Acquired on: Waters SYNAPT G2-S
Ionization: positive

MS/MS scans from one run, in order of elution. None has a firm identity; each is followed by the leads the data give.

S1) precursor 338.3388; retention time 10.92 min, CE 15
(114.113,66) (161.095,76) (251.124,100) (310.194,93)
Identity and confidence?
Best ion formula, uncertain: C22H44NO+. A better scan would help confirm this. Much of the strong signal is not assigned to this ion.

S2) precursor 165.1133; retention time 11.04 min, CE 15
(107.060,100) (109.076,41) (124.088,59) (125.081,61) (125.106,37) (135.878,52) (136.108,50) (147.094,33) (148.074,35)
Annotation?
Best ion formula, uncertain: C8H13N4+.
Annotated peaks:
- 125.106 = C7H13N2+ loss of CN2
- 124.088 = C6H10N3+ loss of C2H3N
- 109.076 = C6H9N2+ loss of C2H4N2
- 107.060 = C6H7N2+ loss of C2H6N2

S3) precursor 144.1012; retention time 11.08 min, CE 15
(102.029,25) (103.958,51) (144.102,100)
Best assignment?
Ion formula C7H14NO2+; adduct and structure open. A better scan would help confirm this.

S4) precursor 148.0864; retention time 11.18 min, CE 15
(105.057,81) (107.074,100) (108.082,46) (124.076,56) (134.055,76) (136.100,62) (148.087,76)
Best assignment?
Best ion formula, uncertain: C8H10N3+.
Annotated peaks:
- 148.087 = precursor
- 108.082 = C7H10N+ loss of CN2
Candidates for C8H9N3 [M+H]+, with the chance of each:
- N-(diazomethyl)-N-methylaniline, CN(C=[N+]=[N-])c1ccccc1 0.12
- other 0.88

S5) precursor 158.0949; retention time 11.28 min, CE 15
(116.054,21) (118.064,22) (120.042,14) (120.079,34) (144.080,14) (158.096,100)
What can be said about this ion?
Best ion formula, uncertain: C11H12N+. A better scan would help confirm this.

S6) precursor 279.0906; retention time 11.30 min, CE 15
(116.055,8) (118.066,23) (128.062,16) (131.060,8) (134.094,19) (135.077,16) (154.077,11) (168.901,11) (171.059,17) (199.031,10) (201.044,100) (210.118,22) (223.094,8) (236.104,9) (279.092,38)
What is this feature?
Ion formula C18H16OP+; adduct and structure open. A better scan would help confirm this. Much of the strong signal is not assigned to this ion. The spectrum may be mixed.

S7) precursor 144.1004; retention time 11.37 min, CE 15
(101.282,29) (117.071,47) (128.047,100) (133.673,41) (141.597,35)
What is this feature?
Best ion formula, uncertain: C7H14NO2+. A better scan would help confirm this. Much of the strong signal is not assigned to this ion.

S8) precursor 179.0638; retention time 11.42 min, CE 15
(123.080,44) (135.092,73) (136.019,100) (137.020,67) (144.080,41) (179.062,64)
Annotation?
Ion formula C9H11N2S+; adduct and structure open. A better scan would help confirm this. Much of the strong signal is not assigned to this ion.

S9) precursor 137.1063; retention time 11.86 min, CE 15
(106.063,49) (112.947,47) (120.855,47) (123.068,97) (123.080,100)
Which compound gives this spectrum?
Best ion formula, uncertain: C8H13N2+. Much of the strong signal is not assigned to this ion. The spectrum may be mixed.

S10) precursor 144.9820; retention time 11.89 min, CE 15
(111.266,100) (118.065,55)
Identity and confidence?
Best ion formula, uncertain: C5H2N2NaS+. A better scan would help confirm this. Much of the strong signal is not assigned to this ion.

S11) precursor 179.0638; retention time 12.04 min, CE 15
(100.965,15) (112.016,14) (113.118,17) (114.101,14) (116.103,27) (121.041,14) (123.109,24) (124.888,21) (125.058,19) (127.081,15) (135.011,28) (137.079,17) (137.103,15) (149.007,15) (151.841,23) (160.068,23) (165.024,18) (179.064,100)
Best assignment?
Ion formula C9H11N2S+; adduct and structure open. A better scan would help confirm this. Much of the strong signal is not assigned to this ion.

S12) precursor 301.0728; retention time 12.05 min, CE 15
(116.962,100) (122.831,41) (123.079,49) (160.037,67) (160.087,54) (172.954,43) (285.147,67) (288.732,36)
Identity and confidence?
Best ion formula, uncertain: C18H15NaOP+. This ion alone may not settle the call. Much of the strong signal is not assigned to this ion. The spectrum may be mixed.

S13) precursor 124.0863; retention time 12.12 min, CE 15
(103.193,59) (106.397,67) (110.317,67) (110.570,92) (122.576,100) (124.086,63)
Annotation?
Best ion formula, uncertain: C6H10N3+. A better scan would help confirm this. Much of the strong signal is not assigned to this ion.

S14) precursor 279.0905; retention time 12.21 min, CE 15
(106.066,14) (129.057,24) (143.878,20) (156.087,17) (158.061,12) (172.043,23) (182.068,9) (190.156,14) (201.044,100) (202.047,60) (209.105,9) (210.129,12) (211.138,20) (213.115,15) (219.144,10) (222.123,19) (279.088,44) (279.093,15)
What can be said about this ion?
Ion formula C18H16OP+; adduct and structure open. A better scan would help confirm this. Much of the strong signal is not assigned to this ion. The spectrum may be mixed.

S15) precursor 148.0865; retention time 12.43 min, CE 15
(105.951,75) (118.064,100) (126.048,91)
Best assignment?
Best ion formula, uncertain: C8H10N3+. A better scan would help confirm this. Much of the strong signal is not assigned to this ion.

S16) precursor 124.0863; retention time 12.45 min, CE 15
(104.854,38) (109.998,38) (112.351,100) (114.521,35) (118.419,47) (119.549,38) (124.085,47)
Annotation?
Best ion formula, uncertain: C6H10N3+. A better scan would help confirm this. Much of the strong signal is not assigned to this ion.

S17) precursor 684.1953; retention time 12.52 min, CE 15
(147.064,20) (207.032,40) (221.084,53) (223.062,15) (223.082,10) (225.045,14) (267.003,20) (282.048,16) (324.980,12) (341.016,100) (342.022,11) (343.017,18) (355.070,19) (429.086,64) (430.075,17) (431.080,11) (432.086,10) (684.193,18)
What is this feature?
Reads as siloxane background ion. A better scan would help confirm this.

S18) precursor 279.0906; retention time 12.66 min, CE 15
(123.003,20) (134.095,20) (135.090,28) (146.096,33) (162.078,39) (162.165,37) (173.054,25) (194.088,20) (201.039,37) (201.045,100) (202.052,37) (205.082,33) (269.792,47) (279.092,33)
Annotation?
Ion formula C18H16OP+; adduct and structure open. A better scan would help confirm this. Much of the strong signal is not assigned to this ion. The spectrum may be mixed.

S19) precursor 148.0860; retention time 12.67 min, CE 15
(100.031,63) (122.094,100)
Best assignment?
Best ion formula, uncertain: C8H10N3+. A better scan would help confirm this. Much of the strong signal is not assigned to this ion.

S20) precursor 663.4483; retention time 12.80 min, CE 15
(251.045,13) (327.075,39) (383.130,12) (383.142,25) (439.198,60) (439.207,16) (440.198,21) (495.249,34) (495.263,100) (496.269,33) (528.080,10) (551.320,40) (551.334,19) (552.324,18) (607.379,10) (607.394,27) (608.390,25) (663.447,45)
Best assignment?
Ion formula C42H64O4P+; adduct and structure open. A better scan would help confirm this.

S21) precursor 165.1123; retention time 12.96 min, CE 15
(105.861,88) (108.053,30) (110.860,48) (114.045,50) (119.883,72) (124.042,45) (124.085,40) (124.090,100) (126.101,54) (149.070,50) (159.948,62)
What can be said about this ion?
Best ion formula, uncertain: C8H13N4+. A better scan would help confirm this. Much of the strong signal is not assigned to this ion.

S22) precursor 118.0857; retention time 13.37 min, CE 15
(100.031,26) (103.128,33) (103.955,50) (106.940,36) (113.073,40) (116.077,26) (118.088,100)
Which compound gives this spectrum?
Best ion formula, uncertain: C5H12NO2+. A better scan would help confirm this. Much of the strong signal is not assigned to this ion.

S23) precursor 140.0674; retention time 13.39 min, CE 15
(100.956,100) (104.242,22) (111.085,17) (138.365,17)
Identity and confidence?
Reads as inorganic or metal-containing ion. A better scan would help confirm this.

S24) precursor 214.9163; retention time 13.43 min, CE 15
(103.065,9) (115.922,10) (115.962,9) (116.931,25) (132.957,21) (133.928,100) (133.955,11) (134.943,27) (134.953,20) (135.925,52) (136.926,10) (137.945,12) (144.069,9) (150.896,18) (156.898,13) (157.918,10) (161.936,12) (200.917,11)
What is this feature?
Reads as inorganic or metal-containing ion. A better scan would help confirm this.

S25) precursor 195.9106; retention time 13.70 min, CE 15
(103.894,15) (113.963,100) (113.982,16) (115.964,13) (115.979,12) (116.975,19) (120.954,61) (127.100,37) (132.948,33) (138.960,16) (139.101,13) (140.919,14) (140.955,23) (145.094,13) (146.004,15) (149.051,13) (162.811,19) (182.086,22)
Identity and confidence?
Reads as inorganic or metal-containing ion. A better scan would help confirm this.
